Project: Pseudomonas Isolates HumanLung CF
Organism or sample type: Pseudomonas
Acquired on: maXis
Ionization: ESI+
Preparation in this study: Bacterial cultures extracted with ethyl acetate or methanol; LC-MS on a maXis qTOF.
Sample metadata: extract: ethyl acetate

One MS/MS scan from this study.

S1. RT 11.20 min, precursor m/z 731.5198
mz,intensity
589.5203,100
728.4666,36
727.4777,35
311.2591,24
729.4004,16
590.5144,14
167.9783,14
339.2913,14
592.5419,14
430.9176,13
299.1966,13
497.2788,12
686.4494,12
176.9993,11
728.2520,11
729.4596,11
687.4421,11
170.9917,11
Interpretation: Ion formula probably C40H76O9P+.
